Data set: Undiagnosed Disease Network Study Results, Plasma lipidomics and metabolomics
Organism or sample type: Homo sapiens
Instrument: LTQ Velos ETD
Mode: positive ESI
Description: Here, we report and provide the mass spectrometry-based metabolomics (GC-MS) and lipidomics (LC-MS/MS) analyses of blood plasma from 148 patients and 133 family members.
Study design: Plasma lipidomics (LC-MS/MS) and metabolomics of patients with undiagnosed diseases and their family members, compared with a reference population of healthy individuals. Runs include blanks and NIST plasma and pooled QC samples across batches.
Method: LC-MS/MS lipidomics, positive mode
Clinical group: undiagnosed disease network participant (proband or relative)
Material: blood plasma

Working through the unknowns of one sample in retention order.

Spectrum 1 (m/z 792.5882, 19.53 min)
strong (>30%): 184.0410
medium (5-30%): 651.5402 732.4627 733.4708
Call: Tentative composition C46H83NO7P+.

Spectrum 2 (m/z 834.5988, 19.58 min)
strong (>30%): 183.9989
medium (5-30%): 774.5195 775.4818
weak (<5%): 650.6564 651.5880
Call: Tentative composition C48H85NO8P+. This scan alone may not settle the call.

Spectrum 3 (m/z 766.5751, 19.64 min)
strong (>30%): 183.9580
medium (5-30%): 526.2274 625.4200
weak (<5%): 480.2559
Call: Tentative composition C44H81NO7P+. This scan alone may not settle the call. Much of the strong signal is not assigned to this ion.

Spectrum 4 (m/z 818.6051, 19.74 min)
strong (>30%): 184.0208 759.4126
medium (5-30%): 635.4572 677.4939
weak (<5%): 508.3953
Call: Tentative composition C48H85NO7P+. This scan alone may not settle the call. Much of the strong signal is not assigned to this ion.

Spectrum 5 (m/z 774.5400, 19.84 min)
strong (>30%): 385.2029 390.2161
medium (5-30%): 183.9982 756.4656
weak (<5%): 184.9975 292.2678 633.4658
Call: Composition C45H77NO7P+; not identified further. Likely class: Glycerophospholipids. This scan alone may not settle the call. (p = 0.97)

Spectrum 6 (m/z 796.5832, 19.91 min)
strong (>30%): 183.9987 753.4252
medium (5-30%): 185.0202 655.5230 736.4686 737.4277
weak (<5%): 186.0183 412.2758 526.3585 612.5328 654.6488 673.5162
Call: Tentative composition C45H83NO8P+. This scan alone may not settle the call.

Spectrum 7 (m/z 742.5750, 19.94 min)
strong (>30%): 184.0375 [C4H11NO5P+]
medium (5-30%): 502.3243 601.4926
weak (<5%): 480.3400
Call: A weak lead: PC O-34:3, C42H80NO7P, [M+H]+. This scan alone may not settle the call. (p = 0.63)

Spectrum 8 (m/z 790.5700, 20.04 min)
strong (>30%): 607.5069 731.4998 [C41H73NaO7P+ loss of C3H9N]
medium (5-30%): 146.9820 [C2H5NaO4P+] 585.5250 [C39H69O3+] 790.5731 [C44H82NNaO7P+ (precursor)]
Call: C44H82NNaO7P+; most likely C44H82NO7P as [M+Na]+. No structure assigned. (p = 0.77)

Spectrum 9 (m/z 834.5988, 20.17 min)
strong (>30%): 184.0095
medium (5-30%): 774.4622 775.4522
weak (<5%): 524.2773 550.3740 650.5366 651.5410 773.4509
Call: Tentative composition C48H85NO8P+. This scan alone may not settle the call.

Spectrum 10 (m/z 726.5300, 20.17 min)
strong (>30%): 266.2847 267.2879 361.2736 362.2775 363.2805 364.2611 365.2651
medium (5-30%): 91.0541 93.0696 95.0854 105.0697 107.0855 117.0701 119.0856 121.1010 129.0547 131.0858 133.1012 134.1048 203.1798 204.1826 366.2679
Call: Low-mass fragments fit 133.1012 C10H13+, 131.0858 C10H11+, 129.0547 C6H9O3+, 121.1010 C9H13+, 119.0856 C9H11+, 117.0701 C9H9+, 107.0855 C8H11+, 105.0697 C8H9+, 95.0854 C7H11+, 93.0696 C7H9+, 91.0541 C7H7+. Often a marker: 91.0541 (benzyl or tropylium); isomers are possible.

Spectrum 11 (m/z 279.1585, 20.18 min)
strong (>30%): 149.0235 [C8H5O3+ loss of C8H18O]
medium (5-30%): 223.0523
Call: C16H23O4+; most likely C16H22O4 as [M+H]+. No structure assigned. Likely class: Benzene and substituted derivatives. (p = 0.81).
Ranked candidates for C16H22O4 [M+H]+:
Dibutyl phthalate, CCCCOC(=O)c1ccccc1C(=O)OCCCC 0.27
Diisobutyl phthalate, CC(C)COC(=O)c1ccccc1C(=O)OCC(C)C 0.08
Octyl hydrogen phthalate, CCCCCCCCOC(=O)c1ccccc1C(=O)O 0.07
something else 0.58

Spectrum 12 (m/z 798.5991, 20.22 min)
strong (>30%): 184.0386 [C11H6NO2+]
medium (5-30%): 185.0270 673.5521 [C39H78O6P+ loss of C6H7NO2] 674.5519
weak (<5%): 186.0991 762.5737
Call: Tentative composition C45H85NO8P+.

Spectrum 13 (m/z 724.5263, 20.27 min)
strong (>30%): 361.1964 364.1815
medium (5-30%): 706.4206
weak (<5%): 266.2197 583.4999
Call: Tentative composition C41H75NO7P+. This scan alone may not settle the call. (p = 0.78)

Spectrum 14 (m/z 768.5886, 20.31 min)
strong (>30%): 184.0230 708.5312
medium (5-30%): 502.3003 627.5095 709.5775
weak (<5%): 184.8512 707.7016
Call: Tentative composition C44H83NO7P+.

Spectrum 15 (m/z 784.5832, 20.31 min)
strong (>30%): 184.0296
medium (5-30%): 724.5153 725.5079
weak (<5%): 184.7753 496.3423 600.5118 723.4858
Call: Tentative composition C44H83NO8P+. This scan alone may not settle the call.

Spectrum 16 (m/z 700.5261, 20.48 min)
strong (>30%): 337.2862 [C18H42O3P+] 364.2733
medium (5-30%): 682.5170 [C39H73NO6P+ loss of H2O]
weak (<5%): 266.2814
Call: Composition C39H75NO7P+; not identified further. This scan alone may not settle the call. (p = 0.96)

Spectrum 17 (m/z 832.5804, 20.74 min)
strong (>30%): 146.9819 [C2H5NaO4P+] 649.5174
medium (5-30%): 341.3051 [C21H41O3+] 627.5350 773.5095 [C43H75NaO8P+ loss of C3H9N]
weak (<5%): 489.2382 [C25H39NaO6P+] 832.5844 [C46H84NNaO8P+ (precursor)]
Call: A weak lead: PC 38:4, C46H84NO8P, [M+Na]+. (p = 0.50)

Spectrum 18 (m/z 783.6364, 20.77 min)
strong (>30%): 184.0016 [C3H7NO6P+] 723.4384
medium (5-30%): 599.4620 600.4543 724.4461 765.5416
Call: C45H88N2O6P+; most likely C45H87N2O6P as [M+H]+. No structure assigned. This scan alone may not settle the call. (p = 0.75)

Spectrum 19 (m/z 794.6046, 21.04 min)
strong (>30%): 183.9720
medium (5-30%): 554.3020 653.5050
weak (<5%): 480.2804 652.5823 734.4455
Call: Tentative composition C46H85NO7P+. This scan alone may not settle the call. Much of the strong signal is not assigned to this ion.

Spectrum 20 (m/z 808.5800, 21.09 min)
strong (>30%): 146.9820 [C2H5NaO4P+] 603.5355 [C39H71O4+] 625.5172 749.5097 [C41H75NaO8P+ loss of C3H9N] 808.5839 [C44H84NNaO8P+ (precursor)]
medium (5-30%): 184.0737
weak (<5%): 465.2383
Call: Tentative composition C44H84NNaO8P+. (p = 0.64)

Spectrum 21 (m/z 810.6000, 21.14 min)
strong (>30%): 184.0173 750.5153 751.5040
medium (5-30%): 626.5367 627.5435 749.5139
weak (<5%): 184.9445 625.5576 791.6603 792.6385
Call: Tentative composition C46H85NO8P+. This scan alone may not settle the call.

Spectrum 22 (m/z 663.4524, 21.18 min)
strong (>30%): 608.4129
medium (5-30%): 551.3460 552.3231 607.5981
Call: Likely Tris(2,4-di-tert-butylphenyl)phosphate, CC(C)(C)c1ccc(OP(=O)(Oc2ccc(C(C)(C)C)cc2C(C)(C)C)Oc2ccc(C(C)(C)C)cc2C(C)(C)C)c(C(C)(C)C)c1 (C42H63O4P, [M+H]+). This scan alone may not settle the call. (p = 0.78).
Ranked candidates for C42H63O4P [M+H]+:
Tris(2,4-di-tert-butylphenyl)phosphate, CC(C)(C)c1ccc(OP(=O)(Oc2ccc(C(C)(C)C)cc2C(C)(C)C)Oc2ccc(C(C)(C)C)cc2C(C)(C)C)c(C(C)(C)C)c1 0.78
something else 0.22
